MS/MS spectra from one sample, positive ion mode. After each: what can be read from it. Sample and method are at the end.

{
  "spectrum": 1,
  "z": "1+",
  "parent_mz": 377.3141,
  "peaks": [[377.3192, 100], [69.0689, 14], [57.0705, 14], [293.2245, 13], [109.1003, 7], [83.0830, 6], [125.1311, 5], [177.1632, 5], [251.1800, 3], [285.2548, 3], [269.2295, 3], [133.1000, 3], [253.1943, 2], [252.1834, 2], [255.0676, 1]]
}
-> Fragments with one fitting formula: 109.1003 C8H13+, 69.0689 C5H9+, 57.0705 C4H9+. Tentative formulas, best first: C23H41N2O2+ (score 0.21, explains 55%). RT = 648 s

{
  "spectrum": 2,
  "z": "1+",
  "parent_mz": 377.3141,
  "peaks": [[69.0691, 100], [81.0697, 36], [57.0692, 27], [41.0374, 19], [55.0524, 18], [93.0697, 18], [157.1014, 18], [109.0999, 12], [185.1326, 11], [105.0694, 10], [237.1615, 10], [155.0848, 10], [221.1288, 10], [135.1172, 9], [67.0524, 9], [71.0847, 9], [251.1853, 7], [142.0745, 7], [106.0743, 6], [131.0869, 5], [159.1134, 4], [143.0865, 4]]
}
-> Fragments with one fitting formula: 157.1014 C12H13+, 155.0848 C12H11+, 135.1172 C10H15+, 105.0694 C8H9+, 93.0697 C7H9+, 81.0697 C6H9+, 71.0847 C5H11+, 69.0691 C5H9+, 57.0692 C4H9+, 41.0374 C3H5+. Tentative formulas, best first: C23H41N2O2+ (score 0.38, explains 80%). RT = 648 s

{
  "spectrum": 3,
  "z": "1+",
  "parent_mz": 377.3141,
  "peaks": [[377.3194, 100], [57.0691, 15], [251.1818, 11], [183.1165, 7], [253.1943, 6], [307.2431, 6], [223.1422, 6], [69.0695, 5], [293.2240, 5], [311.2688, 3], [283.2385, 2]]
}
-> Fragments with one fitting formula: 69.0695 C5H9+, 57.0691 C4H9+. RT = 649 s

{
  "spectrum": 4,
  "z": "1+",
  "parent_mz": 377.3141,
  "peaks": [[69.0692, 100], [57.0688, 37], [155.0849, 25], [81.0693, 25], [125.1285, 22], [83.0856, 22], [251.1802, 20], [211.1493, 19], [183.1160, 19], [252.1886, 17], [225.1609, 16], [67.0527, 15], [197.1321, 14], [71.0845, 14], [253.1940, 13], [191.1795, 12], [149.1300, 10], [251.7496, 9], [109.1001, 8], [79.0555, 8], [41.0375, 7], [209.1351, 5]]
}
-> Fragments with one fitting formula: 155.0849 C12H11+, 83.0856 C6H11+, 81.0693 C6H9+, 71.0845 C5H11+, 69.0692 C5H9+, 57.0688 C4H9+, 41.0375 C3H5+. Tentative formulas, best first: C23H41N2O2+ (score 0.21, explains 61%). RT = 650 s

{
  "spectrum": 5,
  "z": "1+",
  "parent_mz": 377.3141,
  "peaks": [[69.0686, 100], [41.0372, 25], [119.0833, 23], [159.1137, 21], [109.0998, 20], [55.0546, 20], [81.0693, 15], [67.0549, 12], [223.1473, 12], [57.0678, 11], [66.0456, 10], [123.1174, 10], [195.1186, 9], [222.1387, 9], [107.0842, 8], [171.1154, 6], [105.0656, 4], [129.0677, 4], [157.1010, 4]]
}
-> Fragments with one fitting formula: 123.1174 C9H15+, 81.0693 C6H9+, 67.0549 C5H7+, 55.0546 C4H7+. RT = 650 s

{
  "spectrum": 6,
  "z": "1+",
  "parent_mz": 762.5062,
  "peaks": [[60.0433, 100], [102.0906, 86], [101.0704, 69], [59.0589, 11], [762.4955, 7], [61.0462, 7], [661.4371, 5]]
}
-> Fragments with one fitting formula: 101.0704 C4H9N2O+, 60.0433 C2H6NO+. RT = 654 s

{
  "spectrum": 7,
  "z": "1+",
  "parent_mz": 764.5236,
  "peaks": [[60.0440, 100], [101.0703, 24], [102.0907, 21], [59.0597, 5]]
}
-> Fragments with one fitting formula: 101.0703 C4H9N2O+, 60.0440 C2H6NO+. RT = 658 s

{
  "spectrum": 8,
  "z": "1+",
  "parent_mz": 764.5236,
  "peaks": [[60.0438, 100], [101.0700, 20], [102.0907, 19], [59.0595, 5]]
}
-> Fragments with one fitting formula: 101.0700 C4H9N2O+, 60.0438 C2H6NO+. RT = 659 s

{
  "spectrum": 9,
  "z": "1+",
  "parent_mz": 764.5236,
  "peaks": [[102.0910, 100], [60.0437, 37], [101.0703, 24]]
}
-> Fragments with one fitting formula: 101.0703 C4H9N2O+, 60.0437 C2H6NO+. RT = 660 s

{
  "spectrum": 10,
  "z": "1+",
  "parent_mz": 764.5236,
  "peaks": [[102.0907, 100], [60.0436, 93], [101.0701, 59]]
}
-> Fragments with one fitting formula: 101.0701 C4H9N2O+, 60.0436 C2H6NO+. RT = 662 s

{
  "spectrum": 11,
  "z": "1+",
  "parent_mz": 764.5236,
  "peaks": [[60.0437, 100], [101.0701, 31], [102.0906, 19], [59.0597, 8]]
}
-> Fragments with one fitting formula: 101.0701 C4H9N2O+, 60.0437 C2H6NO+, 59.0597 C2H7N2+. RT = 662 s

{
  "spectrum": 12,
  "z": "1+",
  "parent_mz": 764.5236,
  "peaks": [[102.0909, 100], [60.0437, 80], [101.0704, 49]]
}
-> Fragments with one fitting formula: 101.0704 C4H9N2O+, 60.0437 C2H6NO+. RT = 663 s

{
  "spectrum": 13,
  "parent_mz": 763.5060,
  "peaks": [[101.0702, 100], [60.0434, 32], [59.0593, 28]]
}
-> Fragments with one fitting formula: 101.0702 C4H9N2O+, 60.0434 C2H6NO+, 59.0593 C2H7N2+. RT = 664 s

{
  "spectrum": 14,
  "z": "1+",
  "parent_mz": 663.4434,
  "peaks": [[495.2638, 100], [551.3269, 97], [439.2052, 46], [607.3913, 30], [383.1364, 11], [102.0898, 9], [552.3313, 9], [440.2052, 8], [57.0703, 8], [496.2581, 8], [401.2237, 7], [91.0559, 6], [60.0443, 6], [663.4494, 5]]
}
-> Fragments with one fitting formula: 60.0443 C2H6NO+, 57.0703 C4H9+. RT = 665 s

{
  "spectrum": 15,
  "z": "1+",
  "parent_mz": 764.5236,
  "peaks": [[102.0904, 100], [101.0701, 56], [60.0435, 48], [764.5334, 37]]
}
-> Fragments with one fitting formula: 101.0701 C4H9N2O+, 60.0435 C2H6NO+. RT = 665 s

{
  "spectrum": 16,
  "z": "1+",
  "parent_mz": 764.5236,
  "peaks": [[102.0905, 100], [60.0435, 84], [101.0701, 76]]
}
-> Fragments with one fitting formula: 101.0701 C4H9N2O+, 60.0435 C2H6NO+. RT = 665 s

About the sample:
Sample origin: Penicillium atrosanguineum
MS platform: 6545 Q-TOF LC/MS
Preparation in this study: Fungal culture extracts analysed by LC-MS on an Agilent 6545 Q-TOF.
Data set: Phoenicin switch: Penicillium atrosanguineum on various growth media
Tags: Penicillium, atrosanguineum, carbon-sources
